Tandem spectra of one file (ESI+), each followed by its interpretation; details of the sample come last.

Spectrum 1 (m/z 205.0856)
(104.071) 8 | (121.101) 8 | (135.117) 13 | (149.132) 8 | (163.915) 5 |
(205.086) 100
Tentative composition C12H13O3+. This scan alone may not settle the call. Observed at 13.7 min.

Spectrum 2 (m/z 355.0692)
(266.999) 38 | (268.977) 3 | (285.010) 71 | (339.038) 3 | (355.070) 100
Likely siloxane background ion. Observed at 13.7 min.

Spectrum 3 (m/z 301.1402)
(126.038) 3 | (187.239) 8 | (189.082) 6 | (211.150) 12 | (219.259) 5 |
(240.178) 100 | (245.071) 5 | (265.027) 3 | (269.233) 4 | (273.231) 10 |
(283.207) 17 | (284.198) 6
Ion formula C16H22NaO4+; adduct and structure open. This ion alone may not settle the call. Observed at 14.4 min.

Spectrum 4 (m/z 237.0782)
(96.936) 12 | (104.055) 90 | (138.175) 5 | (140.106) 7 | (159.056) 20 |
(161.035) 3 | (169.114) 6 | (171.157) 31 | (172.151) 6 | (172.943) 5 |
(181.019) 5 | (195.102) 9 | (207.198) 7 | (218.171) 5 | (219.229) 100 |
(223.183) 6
Tentative composition C12H14ClN2O+. This scan alone may not settle the call. Much of the strong signal is not assigned to this ion. Observed at 14.2 min.

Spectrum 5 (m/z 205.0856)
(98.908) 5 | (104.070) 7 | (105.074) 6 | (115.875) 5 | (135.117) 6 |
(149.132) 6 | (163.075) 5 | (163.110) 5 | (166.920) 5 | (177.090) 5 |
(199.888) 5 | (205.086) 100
Ion formula C12H13O3+; adduct and structure open. This scan alone may not settle the call. Observed at 14.0 min.

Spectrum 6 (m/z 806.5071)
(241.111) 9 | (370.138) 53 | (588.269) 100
Tentative composition C48H69N3NaO6+. This scan alone may not settle the call. Observed at 14.0 min.

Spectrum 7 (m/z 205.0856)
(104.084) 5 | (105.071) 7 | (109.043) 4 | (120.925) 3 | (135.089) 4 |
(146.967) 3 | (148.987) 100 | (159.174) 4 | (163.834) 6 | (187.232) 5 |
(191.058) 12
Tentative composition C12H13O3+. This scan alone may not settle the call. Much of the strong signal is not assigned to this ion. Observed at 14.4 min.

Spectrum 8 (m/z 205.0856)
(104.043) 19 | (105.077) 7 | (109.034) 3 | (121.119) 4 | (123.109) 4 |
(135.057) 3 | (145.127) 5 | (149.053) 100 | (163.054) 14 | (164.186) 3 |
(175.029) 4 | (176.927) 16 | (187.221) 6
Ion formula C12H13O3+; adduct and structure open. This scan alone may not settle the call. Much of the strong signal is not assigned to this ion. Observed at 14.0 min.

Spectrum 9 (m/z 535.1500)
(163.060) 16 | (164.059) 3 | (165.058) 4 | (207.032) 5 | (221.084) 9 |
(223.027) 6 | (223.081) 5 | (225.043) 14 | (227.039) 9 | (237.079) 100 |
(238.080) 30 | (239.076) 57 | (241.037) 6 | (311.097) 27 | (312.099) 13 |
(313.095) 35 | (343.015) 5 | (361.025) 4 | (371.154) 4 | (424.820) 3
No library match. Formula candidates: C28H24FN2O8+ (93% of fragment height). Low-mass fragments fit 163.060 C6H11O5+. Commonly read as 163.060 (hexose oxonium), though other structures fit. Observed at 14.3 min.

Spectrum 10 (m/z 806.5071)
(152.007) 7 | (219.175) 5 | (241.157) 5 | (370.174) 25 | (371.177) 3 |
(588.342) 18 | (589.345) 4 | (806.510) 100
[M+Na]+ of C48H69N3O6; a weak lead is CC(C)Cc1cc(Cn2c(=O)n(Cc3cc(CC(C)C)c(O)c(C(C)(C)C)c3)c(=O)n(Cc3cc(CC(C)C)c(O)c(C(C)(C)C)c3)c2=O)cc(C(C)(C)C)c1O or something close to it. Observed at 14.0 min.
Possible structures for C48H69N3O6 [M+Na]+ (probability): Irganox 3114, CC(C)(C)c1cc(Cn2c(=O)n(Cc3cc(C(C)(C)C)c(O)c(C(C)(C)C)c3)c(=O)n(Cc3cc(C(C)(C)C)c(O)c(C(C)(C)C)c3)c2=O)cc(C(C)(C)C)c1O (30%) | CC(C)Cc1cc(Cn2c(=O)n(Cc3cc(CC(C)C)c(O)c(C(C)(C)C)c3)c(=O)n(Cc3cc(CC(C)C)c(O)c(C(C)(C)C)c3)c2=O)cc(C(C)(C)C)c1O (3%) | not listed (67%)
Fragment ions: 806.510 C48H69N3NaO6+ precursor | 370.174 C18H25N3NaO4+ | 241.157 C15H22NaO+ | 219.175 C15H23O+ | 152.007 C3H3N3NaO3+

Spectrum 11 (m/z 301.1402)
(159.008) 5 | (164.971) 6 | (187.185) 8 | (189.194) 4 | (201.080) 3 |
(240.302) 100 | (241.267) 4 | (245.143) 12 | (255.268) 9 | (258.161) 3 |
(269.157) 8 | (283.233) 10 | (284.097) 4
Tentative composition C16H22NaO4+. This scan alone may not settle the call. Observed at 14.0 min.

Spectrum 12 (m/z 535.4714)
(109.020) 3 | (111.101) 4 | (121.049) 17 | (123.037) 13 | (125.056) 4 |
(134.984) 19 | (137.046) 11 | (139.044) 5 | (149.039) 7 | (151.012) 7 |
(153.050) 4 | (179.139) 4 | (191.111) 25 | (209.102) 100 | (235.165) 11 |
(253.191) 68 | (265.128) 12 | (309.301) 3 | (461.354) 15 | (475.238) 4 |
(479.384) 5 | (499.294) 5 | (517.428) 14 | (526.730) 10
Ion formula C34H63O4+; adduct and structure open. This scan alone may not settle the call. Much of the strong signal is not assigned to this ion. Observed at 13.6 min.

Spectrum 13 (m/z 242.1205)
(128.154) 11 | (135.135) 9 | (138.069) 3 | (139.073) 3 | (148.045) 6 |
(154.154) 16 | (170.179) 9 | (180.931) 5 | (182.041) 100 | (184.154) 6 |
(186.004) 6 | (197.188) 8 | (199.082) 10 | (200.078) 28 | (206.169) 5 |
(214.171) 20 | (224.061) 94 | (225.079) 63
Tentative composition C12H20NO2S+. Much of the strong signal is not assigned to this ion. Observed at 13.7 min.

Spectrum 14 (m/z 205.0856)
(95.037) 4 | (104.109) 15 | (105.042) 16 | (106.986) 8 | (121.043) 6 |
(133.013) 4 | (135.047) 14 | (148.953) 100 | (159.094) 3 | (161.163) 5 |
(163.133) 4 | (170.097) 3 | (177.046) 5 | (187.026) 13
Tentative composition C12H13O3+. This scan alone may not settle the call. Much of the strong signal is not assigned to this ion. Observed at 13.8 min.

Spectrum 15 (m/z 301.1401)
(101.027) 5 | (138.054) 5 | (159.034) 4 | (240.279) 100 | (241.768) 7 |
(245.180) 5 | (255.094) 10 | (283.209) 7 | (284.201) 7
Tentative composition C16H22NaO4+. This ion alone may not settle the call. Observed at 13.7 min.

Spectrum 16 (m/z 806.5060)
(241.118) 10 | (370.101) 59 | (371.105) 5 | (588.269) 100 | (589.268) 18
Tentative composition C48H69N3NaO6+. This scan alone may not settle the call. Much of the strong signal is not assigned to this ion. Observed at 14.2 min.

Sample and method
Sample origin: Homo sapiens
Instrument: LTQ Velos ETD
Method: LC-MS/MS lipidomics, positive mode
Material: blood plasma
Clinical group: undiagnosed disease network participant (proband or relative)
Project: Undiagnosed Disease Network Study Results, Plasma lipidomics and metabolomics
